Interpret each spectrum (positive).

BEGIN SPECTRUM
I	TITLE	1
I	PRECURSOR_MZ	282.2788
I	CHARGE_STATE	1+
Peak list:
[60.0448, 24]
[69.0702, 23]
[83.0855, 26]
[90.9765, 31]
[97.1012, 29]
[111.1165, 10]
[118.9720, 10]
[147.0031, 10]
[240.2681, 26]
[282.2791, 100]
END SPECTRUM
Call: The ion is C18H36NO+. Estimated probability 1.00. Retention time: 11.2 min.
Peak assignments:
- m/z 282.2791 C18H36NO+ (precursor)
- m/z 240.2681 C16H34N+
- m/z 111.1165 C8H15+
- m/z 97.1012 C7H13+
- m/z 83.0855 C6H11+
- m/z 69.0702 C5H9+
- m/z 60.0448 C2H6NO+
Ranked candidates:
- CCCCCCC=CCCCCCCCCNC(C)=O as [M+H]+ (in silico) (0.13)
- N-[(2S,3R)-3-hydroxyhexadecan-2-yl]acetamide, CCCCCCCCCCCCCC(O)C(C)NC(C)=O as [M+H-H2O]+ (0.08)
- not listed (0.79)

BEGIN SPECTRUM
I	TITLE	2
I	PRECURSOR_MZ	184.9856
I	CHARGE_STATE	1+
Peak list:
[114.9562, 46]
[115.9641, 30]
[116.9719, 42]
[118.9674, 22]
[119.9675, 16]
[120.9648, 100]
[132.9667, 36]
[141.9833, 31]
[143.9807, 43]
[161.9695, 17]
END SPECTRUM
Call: Likely inorganic or metal-containing ion. Estimated probability 0.80. Retention time: 11.2 min.

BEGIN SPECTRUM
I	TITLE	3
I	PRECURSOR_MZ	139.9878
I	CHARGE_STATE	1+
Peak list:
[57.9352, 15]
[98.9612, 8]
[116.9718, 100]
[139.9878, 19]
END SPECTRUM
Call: Likely nickel adduct ion: NiC4H6N2+. Estimated probability 0.60. Retention time: 11.2 min.

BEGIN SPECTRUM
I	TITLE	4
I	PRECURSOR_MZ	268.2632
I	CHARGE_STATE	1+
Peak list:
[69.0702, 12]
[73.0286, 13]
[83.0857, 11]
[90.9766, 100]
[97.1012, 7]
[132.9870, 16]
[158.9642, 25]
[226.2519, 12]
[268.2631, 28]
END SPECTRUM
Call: Precursor loses C2H2O to 226.2519. No confident formula. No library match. Retention time: 11.2 min.

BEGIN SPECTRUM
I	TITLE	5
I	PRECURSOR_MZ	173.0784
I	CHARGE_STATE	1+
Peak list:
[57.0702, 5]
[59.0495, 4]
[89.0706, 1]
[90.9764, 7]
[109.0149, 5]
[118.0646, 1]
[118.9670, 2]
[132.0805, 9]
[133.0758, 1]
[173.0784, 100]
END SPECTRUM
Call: Best ion formula, uncertain: C6H14NaO4+. Retention time: 11.2 min.

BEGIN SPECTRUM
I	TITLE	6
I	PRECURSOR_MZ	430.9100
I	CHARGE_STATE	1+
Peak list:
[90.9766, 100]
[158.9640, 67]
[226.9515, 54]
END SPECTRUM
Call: Likely inorganic or metal-containing ion. Estimated probability 0.80. Retention time: 11.2 min.

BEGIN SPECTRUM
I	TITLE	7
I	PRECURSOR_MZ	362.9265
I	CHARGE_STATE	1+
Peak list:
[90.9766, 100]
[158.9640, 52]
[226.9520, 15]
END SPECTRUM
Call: Likely salt cluster ion: C5H5O10Na6+. Estimated probability 0.94. Retention time: 11.3 min.

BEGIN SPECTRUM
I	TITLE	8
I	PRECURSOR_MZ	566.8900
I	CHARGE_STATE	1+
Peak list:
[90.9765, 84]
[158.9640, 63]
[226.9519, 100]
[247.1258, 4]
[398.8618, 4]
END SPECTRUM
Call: Likely inorganic or metal-containing ion. Estimated probability 0.80. Retention time: 11.3 min.

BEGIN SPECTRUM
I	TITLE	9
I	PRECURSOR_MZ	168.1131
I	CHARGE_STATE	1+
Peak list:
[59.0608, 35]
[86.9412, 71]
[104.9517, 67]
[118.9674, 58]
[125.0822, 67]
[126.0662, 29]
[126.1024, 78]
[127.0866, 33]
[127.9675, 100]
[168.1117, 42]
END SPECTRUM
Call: The ion is C8H14N3O+. This ion alone may not settle the call. Retention time: 11.3 min.

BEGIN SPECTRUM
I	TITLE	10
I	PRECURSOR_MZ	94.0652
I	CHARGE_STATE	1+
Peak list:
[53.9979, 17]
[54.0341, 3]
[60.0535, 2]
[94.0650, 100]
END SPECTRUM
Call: Best ion formula, uncertain: C6H8N+. Retention time: 11.3 min.

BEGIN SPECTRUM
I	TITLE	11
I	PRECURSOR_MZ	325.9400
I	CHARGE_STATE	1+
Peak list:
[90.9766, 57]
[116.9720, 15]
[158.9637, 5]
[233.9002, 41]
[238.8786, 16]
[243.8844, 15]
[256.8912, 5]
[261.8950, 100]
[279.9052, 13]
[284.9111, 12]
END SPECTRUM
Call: Likely inorganic or metal-containing ion. Estimated probability 0.80. Retention time: 11.4 min.

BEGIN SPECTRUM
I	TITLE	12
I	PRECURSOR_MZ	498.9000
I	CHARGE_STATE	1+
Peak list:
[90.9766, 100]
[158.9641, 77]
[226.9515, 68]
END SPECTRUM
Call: Likely salt cluster ion: C7H3O10F6Na6+. Estimated probability 0.96. Retention time: 11.4 min.

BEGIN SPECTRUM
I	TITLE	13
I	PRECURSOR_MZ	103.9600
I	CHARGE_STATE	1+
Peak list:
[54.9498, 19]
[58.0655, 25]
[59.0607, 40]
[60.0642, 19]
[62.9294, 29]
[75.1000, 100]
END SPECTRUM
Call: No confident formula. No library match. Retention time: 11.5 min.

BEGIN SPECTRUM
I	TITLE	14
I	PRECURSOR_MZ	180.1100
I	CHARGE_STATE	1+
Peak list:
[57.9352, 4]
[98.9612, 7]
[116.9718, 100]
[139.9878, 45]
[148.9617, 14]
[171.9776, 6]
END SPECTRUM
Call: Likely inorganic or metal-containing ion. Estimated probability 0.80. Retention time: 11.5 min.

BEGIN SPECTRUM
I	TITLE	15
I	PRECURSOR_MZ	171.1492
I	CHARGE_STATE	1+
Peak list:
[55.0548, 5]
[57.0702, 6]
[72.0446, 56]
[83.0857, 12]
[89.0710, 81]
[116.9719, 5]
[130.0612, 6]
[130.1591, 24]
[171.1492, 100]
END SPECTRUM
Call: Tentatively 3-Cyclohexyl-1,1-dimethylurea, CN(C)C(=O)NC1CCCCC1 (C9H18N2O, [M+H]+). Estimated probability 0.54. Retention time: 11.5 min.
Peak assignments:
- m/z 171.1492 C9H19N2O+ (precursor)
- m/z 89.0710 C3H9N2O+
- m/z 83.0857 C6H11+
- m/z 72.0446 C3H6NO+
- m/z 57.0702 C4H9+
- m/z 55.0548 C4H7+
Ranked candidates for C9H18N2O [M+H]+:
- 3-Cyclohexyl-1,1-dimethylurea, CN(C)C(=O)NC1CCCCC1 (0.54)
- not listed (0.46)

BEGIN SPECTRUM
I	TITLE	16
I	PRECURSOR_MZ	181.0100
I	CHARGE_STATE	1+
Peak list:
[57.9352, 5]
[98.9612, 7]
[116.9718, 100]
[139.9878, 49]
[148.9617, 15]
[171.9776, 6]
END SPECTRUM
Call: Likely inorganic or metal-containing ion. Estimated probability 0.80. Retention time: 11.5 min.

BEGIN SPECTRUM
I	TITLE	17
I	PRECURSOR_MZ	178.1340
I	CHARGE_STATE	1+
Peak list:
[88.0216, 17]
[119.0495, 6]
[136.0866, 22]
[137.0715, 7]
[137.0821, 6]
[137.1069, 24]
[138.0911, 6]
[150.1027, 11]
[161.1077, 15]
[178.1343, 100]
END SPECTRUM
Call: Best ion formula, uncertain: C10H16N3+. Estimated probability 0.78. Retention time: 11.6 min.
Peak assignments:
- m/z 178.1343 C10H16N3+ (precursor)
- m/z 161.1077 C10H13N2+
- m/z 150.1027 C8H12N3+
- m/z 137.1069 C8H13N2+
- m/z 136.0866 C7H10N3+

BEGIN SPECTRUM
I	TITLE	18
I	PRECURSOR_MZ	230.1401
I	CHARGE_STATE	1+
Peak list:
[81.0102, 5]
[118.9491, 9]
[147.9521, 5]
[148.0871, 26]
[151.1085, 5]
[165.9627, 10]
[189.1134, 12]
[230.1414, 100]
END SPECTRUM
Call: The ion is C12H16N5+. This scan alone may not settle the call. Estimated probability 0.98. Retention time: 11.6 min.
Peak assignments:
- m/z 230.1414 C12H16N5+ (precursor)
- m/z 189.1134 C10H13N4+
- m/z 148.0871 C8H10N3+

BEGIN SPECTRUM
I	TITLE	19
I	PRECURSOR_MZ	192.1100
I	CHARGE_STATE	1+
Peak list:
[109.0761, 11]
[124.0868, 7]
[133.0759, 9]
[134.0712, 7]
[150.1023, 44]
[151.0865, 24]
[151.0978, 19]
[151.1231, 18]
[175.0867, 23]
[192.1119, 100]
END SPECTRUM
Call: No confident formula. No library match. Retention time: 11.6 min.

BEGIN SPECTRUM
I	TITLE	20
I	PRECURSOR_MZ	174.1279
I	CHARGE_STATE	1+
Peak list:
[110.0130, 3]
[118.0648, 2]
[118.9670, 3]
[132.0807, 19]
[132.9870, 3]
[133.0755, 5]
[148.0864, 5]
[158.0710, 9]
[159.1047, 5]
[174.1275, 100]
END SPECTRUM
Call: Tentatively 2,2,4-Trimethyl-1,2-dihydroquinoline, CC1=CC(C)(C)Nc2ccccc21 (C12H15N, [M+H]+). Retention time: 11.6 min.

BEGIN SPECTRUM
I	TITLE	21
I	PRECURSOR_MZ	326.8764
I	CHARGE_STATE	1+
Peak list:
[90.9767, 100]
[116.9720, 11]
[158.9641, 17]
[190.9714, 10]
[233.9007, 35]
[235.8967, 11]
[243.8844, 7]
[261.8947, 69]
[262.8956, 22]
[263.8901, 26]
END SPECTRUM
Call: Likely inorganic or metal-containing ion. Estimated probability 0.80. Retention time: 11.6 min.

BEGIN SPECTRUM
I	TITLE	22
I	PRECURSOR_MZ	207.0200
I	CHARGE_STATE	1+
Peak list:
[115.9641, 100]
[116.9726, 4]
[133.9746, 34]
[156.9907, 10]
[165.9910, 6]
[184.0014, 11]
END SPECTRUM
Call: Likely inorganic or metal-containing ion. This scan alone may not settle the call. Estimated probability 0.58. Retention time: 11.7 min.

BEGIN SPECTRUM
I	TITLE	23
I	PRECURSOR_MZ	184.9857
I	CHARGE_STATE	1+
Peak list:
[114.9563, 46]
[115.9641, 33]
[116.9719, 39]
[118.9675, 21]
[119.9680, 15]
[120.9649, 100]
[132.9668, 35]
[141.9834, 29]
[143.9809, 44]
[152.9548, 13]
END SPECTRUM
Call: Likely inorganic or metal-containing ion. Estimated probability 0.80. Retention time: 11.7 min.

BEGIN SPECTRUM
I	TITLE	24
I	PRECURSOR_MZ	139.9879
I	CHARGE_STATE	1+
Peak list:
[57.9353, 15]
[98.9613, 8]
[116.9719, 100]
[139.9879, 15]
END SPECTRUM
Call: Likely nickel adduct ion: NiC4H6N2+. Estimated probability 0.60. Retention time: 11.7 min.

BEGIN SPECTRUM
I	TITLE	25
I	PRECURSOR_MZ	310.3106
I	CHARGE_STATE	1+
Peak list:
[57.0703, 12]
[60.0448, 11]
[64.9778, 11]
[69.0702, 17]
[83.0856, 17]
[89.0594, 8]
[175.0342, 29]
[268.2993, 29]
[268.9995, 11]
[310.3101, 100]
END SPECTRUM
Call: Best ion formula, uncertain: C20H40NO+. This scan alone may not settle the call. Estimated probability 0.83. Retention time: 11.7 min.
Peak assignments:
- m/z 310.3101 C20H40NO+ (precursor)
- m/z 268.2993 C18H38N+
- m/z 83.0856 C6H11+
- m/z 69.0702 C5H9+
- m/z 60.0448 C2H6NO+
- m/z 57.0703 C4H9+

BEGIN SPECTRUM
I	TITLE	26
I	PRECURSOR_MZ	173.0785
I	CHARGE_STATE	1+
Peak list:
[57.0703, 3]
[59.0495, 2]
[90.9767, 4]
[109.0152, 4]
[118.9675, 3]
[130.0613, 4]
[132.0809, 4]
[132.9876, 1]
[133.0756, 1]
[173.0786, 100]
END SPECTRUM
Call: Best ion formula, uncertain: C6H14NaO4+. Retention time: 11.7 min.

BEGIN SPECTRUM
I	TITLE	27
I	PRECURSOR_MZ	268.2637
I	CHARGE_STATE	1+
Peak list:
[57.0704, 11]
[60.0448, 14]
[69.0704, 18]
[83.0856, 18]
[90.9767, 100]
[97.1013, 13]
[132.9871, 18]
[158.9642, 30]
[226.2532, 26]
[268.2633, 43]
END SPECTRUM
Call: Best ion formula, uncertain: C17H34NO+. This scan alone may not settle the call. Much of the strong signal is not assigned to this ion. Retention time: 11.7 min.

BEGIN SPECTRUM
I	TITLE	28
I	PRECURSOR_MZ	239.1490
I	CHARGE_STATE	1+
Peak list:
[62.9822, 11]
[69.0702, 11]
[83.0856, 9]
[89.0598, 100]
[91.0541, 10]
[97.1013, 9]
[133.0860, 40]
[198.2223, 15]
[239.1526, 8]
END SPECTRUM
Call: Tentatively pentaethylene glycol, OCCOCCOCCOCCOCCO (C10H22O6, [M+H]+). Estimated probability 0.56. Retention time: 11.7 min.
Peak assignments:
- m/z 133.0860 C6H13O3+
- m/z 97.1013 C7H13+
- m/z 91.0541 C7H7+
- m/z 89.0598 C4H9O2+
- m/z 83.0856 C6H11+
- m/z 69.0702 C5H9+
Ranked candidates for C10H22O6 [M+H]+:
- pentaethylene glycol, OCCOCCOCCOCCOCCO (0.56)
- not listed (0.44)

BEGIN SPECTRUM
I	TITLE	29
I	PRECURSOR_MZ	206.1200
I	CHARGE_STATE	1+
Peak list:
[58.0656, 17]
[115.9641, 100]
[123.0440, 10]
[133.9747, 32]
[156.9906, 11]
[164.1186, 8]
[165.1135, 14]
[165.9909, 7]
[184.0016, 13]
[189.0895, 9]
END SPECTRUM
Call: Best ion formula, uncertain: C12H16NO2+. This spectrum alone may not be enough to confirm it. Much of the strong signal is not assigned to this ion. Retention time: 11.7 min.

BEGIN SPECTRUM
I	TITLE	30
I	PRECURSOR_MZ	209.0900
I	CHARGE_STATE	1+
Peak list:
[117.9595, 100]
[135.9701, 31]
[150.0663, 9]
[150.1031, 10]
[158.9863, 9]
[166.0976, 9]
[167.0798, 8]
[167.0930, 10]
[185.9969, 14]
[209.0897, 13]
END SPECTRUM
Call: Best ion formula, uncertain: C8H14N2NaO3+. This ion alone may not settle the call. Much of the strong signal is not assigned to this ion. Retention time: 11.7 min.

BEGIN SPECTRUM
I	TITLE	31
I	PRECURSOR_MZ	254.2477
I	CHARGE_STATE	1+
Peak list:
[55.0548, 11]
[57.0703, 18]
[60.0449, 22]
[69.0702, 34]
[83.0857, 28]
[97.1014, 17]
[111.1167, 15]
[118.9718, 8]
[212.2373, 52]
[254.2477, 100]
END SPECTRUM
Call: Likely formula C16H31NO ([M+H]+, ion C16H32NO+). Estimated probability 0.81. Retention time: 11.7 min.
Peak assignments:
- m/z 254.2477 C16H32NO+ (precursor)
- m/z 212.2373 C14H30N+
- m/z 111.1167 C8H15+
- m/z 97.1014 C7H13+
- m/z 83.0857 C6H11+
- m/z 69.0702 C5H9+
- m/z 60.0449 C2H6NO+
- m/z 57.0703 C4H9+
- m/z 55.0548 C4H7+

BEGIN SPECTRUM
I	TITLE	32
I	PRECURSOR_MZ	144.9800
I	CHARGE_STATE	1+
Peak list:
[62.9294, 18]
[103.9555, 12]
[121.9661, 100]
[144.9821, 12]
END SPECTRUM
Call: Likely inorganic or metal-containing ion. This scan alone may not settle the call. Estimated probability 0.75. Retention time: 11.8 min.

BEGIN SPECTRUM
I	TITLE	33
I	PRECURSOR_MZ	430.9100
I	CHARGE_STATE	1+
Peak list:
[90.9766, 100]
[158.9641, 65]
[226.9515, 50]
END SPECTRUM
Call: Likely inorganic or metal-containing ion. Estimated probability 0.80. Retention time: 11.8 min.

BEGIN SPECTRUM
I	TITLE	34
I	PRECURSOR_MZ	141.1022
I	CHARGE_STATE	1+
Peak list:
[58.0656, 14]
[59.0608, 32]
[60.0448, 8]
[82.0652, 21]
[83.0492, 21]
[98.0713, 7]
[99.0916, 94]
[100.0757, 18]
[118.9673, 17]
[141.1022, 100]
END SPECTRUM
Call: Likely formula C7H12N2O ([M+H]+, ion C7H13N2O+). Estimated probability 0.83. Retention time: 11.8 min.
Peak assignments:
- m/z 141.1022 C7H13N2O+ (precursor)
- m/z 100.0757 C5H10NO+
- m/z 99.0916 C5H11N2+
- m/z 83.0492 C5H7O+
- m/z 82.0652 C5H8N+
- m/z 60.0448 C2H6NO+
- m/z 59.0608 C2H7N2+
- m/z 58.0656 C3H8N+

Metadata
Acquired on: Q Exactive
Method: C18 RP-UHPLC positive, Q Exactive
Run type: blank
Dataset: cheese cultures - Jan 2018
Repository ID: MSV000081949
